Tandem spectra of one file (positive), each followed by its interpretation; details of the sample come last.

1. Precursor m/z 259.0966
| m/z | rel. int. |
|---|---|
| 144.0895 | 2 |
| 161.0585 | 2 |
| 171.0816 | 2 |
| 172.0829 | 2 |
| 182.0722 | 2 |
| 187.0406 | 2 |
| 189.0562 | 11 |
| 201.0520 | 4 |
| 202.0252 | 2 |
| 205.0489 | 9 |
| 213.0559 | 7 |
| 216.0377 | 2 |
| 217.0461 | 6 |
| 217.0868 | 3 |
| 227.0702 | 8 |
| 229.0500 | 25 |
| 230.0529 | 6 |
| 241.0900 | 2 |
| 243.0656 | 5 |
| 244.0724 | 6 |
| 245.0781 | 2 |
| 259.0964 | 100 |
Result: Losses from the precursor: CH4O to 227.0702, C2H2O to 217.0868. tR 12.6 min.

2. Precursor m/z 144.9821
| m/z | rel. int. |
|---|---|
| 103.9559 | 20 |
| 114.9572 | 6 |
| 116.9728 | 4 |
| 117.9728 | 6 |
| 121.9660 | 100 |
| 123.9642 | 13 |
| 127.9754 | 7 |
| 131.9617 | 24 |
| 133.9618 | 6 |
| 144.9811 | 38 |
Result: Likely inorganic or metal-containing ion. Confidence 0.80. tR 12.9 min.

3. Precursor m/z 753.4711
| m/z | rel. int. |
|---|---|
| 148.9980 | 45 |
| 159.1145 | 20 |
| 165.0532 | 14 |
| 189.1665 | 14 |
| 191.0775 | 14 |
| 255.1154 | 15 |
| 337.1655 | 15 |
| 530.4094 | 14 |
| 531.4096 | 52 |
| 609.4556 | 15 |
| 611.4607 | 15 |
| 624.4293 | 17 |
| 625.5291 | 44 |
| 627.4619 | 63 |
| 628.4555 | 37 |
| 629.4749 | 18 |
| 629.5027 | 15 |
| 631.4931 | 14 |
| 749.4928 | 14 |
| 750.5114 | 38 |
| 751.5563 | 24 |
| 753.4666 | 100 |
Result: Losses from the precursor: C5H7NO3 to 624.4293. tR 12.8 min.

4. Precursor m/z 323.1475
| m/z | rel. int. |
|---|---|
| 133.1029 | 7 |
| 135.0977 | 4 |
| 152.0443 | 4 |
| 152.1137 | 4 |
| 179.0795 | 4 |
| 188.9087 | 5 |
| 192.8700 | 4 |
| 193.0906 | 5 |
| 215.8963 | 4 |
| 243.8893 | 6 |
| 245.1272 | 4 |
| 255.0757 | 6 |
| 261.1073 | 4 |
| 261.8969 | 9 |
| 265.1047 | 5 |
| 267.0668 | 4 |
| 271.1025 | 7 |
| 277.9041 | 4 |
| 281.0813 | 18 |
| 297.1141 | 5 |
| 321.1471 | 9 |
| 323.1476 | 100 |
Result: Tentative composition C15H24NaO6+. The call may need more than this one scan. tR 12.8 min.

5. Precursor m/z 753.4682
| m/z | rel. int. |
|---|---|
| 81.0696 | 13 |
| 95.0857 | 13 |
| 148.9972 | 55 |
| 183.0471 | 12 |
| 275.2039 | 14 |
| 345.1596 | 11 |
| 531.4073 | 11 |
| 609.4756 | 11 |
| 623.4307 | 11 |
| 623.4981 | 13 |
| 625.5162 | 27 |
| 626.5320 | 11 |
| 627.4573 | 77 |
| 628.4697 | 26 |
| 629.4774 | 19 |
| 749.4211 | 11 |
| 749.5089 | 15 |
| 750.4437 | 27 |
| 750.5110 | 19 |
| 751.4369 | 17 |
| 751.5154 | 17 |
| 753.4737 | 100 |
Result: Low-mass fragments fit 95.0857 C7H11+, 81.0696 C6H9+. tR 12.9 min.

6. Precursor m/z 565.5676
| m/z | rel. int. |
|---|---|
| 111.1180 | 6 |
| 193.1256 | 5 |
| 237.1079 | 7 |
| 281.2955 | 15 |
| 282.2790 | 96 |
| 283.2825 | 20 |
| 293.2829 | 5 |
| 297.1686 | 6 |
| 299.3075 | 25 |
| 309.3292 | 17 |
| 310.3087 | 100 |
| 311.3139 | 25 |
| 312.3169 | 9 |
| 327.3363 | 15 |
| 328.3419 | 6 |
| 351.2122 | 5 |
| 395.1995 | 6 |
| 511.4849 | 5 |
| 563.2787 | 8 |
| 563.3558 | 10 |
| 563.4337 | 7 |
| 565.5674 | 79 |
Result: Ion C36H73N2O2+, likely [M+H]+ of C36H72N2O2; structure open. Confidence 0.80. tR 12.7 min.
Possible structures for C36H72N2O2 [M+H]+ (probability): N-[2-(hexadecanoylamino)ethyl]octadecanamide, CCCCCCCCCCCCCCCCCC(=O)NCCNC(=O)CCCCCCCCCCCCCCC 0.21; N-[4-(hexadecanoylamino)butyl]hexadecanamide, CCCCCCCCCCCCCCCC(=O)NCCCCNC(=O)CCCCCCCCCCCCCCC 0.14; something else 0.65
Peak assignments: 281.2955 C18H37N2+; 282.2790 C18H36NO+; 293.2829 C20H37O+; 310.3087 C20H40NO+; 327.3363 C20H43N2O+; 565.5674 C36H73N2O2+ precursor

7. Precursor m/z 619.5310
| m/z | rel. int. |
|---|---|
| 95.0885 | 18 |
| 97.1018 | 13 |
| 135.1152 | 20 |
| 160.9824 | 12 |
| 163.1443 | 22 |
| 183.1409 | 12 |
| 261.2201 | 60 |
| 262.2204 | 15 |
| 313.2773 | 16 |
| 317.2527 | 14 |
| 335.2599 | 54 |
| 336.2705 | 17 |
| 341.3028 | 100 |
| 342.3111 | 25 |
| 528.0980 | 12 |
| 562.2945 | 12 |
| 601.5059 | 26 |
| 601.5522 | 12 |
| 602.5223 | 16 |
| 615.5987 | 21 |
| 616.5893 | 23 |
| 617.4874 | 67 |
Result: Tentative composition C39H71O5+. Much of the strong signal is not assigned to this ion. tR 12.7 min.

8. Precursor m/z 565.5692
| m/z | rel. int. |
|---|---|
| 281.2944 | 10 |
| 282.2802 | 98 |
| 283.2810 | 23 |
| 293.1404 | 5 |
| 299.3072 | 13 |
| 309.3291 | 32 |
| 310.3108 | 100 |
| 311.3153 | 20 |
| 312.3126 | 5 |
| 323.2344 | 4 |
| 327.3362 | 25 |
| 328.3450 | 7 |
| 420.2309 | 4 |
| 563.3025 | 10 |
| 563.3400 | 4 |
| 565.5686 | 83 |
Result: [M+H]+ of C36H72N2O2; probably N-[2-(hexadecanoylamino)ethyl]octadecanamide, CCCCCCCCCCCCCCCCCC(=O)NCCNC(=O)CCCCCCCCCCCCCCC or a near isomer. Confidence 0.71. tR 12.7 min.
Possible structures for C36H72N2O2 [M+H]+ (probability): N-[2-(hexadecanoylamino)ethyl]octadecanamide, CCCCCCCCCCCCCCCCCC(=O)NCCNC(=O)CCCCCCCCCCCCCCC 0.71; something else 0.29
Peak assignments: 281.2944 C18H37N2+; 282.2802 C18H36NO+; 299.3072 C18H39N2O+; 310.3108 C20H40NO+; 327.3362 C20H43N2O+; 565.5686 C36H73N2O2+ precursor

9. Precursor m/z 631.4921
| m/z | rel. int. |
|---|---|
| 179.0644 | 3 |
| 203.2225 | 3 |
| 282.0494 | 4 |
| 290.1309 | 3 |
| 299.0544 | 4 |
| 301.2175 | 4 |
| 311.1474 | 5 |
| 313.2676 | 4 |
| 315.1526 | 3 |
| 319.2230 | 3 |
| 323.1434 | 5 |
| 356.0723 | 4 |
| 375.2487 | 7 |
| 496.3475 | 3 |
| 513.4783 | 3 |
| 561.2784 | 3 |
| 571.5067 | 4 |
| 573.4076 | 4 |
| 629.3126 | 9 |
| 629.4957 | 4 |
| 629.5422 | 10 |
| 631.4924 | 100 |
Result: Tentative composition C39H67O6+. tR 12.7 min.

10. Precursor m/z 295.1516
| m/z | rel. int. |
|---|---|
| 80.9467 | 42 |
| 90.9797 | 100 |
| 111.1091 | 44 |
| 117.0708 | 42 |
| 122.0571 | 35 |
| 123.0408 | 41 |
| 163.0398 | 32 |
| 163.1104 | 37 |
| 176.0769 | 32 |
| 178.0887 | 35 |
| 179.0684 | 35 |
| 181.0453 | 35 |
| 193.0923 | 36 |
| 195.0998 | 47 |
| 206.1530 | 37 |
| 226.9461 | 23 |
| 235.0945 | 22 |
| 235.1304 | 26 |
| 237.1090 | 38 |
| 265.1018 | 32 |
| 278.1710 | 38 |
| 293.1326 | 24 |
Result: Losses from the precursor: C2H4O2 to 235.1304, C5H8O4 to 163.1104. tR 12.7 min.

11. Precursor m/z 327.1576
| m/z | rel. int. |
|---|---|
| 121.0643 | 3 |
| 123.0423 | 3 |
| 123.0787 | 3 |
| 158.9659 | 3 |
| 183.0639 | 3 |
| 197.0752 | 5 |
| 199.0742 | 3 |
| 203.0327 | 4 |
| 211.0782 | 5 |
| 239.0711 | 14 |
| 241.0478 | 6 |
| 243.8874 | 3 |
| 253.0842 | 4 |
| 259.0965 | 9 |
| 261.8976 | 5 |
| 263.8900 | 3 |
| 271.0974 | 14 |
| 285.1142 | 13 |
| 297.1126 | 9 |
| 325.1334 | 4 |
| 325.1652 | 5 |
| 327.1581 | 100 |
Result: Composition C20H23O4+; not identified further. This scan alone may not settle the call. tR 12.7 min.

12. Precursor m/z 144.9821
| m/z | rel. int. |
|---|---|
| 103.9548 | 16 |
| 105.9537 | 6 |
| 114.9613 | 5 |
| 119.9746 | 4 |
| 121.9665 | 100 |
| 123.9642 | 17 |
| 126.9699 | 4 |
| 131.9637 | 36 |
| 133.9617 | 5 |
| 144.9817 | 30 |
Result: Likely inorganic or metal-containing ion. Confidence 0.80. tR 12.8 min.

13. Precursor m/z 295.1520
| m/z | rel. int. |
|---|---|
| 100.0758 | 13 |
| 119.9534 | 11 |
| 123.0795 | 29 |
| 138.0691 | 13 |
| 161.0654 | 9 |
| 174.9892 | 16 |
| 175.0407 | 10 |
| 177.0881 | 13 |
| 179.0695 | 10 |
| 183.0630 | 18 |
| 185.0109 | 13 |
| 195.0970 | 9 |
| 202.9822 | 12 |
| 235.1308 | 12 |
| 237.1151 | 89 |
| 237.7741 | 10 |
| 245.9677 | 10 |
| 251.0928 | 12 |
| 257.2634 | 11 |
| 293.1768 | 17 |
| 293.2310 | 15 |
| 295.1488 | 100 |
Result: Losses from the precursor: C2H4O2 to 235.1308. Low-mass fragments fit 100.0758 C5H10NO+. tR 12.8 min.

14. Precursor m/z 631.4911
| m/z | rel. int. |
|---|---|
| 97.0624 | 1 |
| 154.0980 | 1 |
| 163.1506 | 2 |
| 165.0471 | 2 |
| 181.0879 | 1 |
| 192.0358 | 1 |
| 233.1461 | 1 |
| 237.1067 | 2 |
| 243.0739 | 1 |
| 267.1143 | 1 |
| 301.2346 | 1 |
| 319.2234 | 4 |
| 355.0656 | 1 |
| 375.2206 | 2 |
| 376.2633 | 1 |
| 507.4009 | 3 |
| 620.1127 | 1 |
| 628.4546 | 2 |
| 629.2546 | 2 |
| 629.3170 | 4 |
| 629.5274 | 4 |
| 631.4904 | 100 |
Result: Tentative composition C39H67O6+. This scan alone may not settle the call. tR 12.7 min.

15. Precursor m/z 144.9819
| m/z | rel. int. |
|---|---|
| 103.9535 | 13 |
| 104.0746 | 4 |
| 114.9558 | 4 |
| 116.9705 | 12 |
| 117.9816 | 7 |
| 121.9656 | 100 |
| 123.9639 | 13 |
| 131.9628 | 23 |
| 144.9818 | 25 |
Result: Likely inorganic or metal-containing ion. Confidence 0.80. tR 12.8 min.

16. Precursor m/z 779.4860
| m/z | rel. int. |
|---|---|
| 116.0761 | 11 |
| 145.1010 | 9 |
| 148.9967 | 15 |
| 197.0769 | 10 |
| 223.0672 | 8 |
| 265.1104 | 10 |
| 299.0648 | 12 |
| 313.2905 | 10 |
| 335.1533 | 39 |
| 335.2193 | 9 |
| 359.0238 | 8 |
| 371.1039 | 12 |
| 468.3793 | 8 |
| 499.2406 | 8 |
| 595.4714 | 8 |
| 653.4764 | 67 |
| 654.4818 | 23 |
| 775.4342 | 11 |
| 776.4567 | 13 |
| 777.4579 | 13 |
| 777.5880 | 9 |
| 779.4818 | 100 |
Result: Low-mass fragments fit 145.1010 C11H13+. tR 12.6 min.

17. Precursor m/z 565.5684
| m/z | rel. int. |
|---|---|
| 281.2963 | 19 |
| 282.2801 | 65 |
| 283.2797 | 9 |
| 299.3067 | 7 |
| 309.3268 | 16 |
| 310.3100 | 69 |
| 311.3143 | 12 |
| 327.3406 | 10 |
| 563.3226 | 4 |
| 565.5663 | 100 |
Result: [M+H]+ of C36H72N2O2; probably N-[2-(hexadecanoylamino)ethyl]octadecanamide, CCCCCCCCCCCCCCCCCC(=O)NCCNC(=O)CCCCCCCCCCCCCCC or a near isomer. Confidence 0.72. tR 12.7 min.
Possible structures for C36H72N2O2 [M+H]+ (probability): N-[2-(hexadecanoylamino)ethyl]octadecanamide, CCCCCCCCCCCCCCCCCC(=O)NCCNC(=O)CCCCCCCCCCCCCCC 0.72; something else 0.28
Peak assignments: 281.2963 C18H37N2+; 282.2801 C18H36NO+; 299.3067 C18H39N2O+; 309.3268 C20H41N2+; 310.3100 C20H40NO+; 565.5663 C36H73N2O2+ precursor

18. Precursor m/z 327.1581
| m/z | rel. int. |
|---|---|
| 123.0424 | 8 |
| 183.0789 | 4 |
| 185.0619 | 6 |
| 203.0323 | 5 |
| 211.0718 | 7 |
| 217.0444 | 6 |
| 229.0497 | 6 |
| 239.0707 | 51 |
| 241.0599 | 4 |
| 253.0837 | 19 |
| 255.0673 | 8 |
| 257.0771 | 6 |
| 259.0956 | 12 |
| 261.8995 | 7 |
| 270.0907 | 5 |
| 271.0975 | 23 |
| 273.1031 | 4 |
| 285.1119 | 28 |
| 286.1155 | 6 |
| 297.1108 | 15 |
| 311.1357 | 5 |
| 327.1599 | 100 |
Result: Composition C20H23O4+; not identified further. This scan alone may not settle the call. Confidence 0.96. tR 12.7 min.
Possible structures for C20H22O4 [M+H]+ (probability): Dentatin, C=CC(C)(C)c1c2c(c(OC)c3ccc(=O)oc13)C=CC(C)(C)O2 0.29; CC=CCc1c(C=Cc2ccc(O)c(OC)c2)cc(O)cc1OC 0.09; C=CCc1cc(O)c(-c2c(O)cc(CC=C)cc2OC)c(OC)c1 0.08; C=CCc1cc(O)c(-c2cc(OC)c(CC=C)cc2O)cc1OC 0.03; something else 0.51
Peak assignments: 229.0497 C13H9O4+ loss of C7H14; 239.0707 C15H11O3+ loss of C5H12O; 259.0956 C15H15O4+ loss of C5H8; 271.0975 C16H15O4+ loss of C4H8; 285.1119 C17H17O4+ loss of C3H6; 297.1108 C18H17O4+ loss of C2H6; 327.1599 C20H23O4+ precursor

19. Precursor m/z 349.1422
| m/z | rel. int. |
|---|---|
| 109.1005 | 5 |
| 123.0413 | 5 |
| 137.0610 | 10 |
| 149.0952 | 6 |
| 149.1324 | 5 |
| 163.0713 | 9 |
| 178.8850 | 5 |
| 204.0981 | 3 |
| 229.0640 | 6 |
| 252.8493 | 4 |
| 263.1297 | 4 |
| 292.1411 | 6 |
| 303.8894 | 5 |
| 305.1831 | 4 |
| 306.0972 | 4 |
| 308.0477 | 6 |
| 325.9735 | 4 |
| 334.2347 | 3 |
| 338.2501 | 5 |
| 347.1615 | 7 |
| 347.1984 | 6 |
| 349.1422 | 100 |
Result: Low-mass fragments fit 149.1324 C11H17+, 109.1005 C8H13+. tR 12.6 min.

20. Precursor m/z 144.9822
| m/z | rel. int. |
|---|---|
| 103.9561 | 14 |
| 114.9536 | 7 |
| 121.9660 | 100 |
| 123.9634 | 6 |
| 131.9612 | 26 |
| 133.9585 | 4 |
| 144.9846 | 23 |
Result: Likely inorganic or metal-containing ion. Confidence 0.80. tR 12.9 min.

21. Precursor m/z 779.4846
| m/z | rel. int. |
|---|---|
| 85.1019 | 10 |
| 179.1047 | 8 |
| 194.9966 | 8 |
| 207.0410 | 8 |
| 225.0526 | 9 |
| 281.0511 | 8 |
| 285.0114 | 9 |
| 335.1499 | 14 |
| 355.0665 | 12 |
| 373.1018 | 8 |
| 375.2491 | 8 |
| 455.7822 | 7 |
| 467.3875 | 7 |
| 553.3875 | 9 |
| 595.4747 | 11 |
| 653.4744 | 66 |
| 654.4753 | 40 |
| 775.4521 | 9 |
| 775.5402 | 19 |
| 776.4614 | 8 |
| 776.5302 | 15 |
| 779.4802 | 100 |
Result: Low-mass fragments fit 85.1019 C6H13+. tR 12.7 min.

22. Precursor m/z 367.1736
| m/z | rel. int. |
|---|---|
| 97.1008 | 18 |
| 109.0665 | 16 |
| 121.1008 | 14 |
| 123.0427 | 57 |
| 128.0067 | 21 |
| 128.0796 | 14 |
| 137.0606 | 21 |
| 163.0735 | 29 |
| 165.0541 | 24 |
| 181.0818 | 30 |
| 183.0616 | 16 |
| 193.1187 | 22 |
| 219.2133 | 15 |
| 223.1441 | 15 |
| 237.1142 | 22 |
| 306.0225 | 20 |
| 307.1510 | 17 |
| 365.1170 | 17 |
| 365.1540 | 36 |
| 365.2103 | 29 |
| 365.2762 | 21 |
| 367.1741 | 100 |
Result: Tentative composition C17H28NaO7+. The call may need more than this one scan. tR 12.7 min.

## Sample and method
Source: Citrus sinensis
Instrument: maXis 4G
Preparation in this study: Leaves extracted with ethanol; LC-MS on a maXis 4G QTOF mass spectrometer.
Method: maXis 4G LC-MS
Extract: ethanol
Material: leaf
Title: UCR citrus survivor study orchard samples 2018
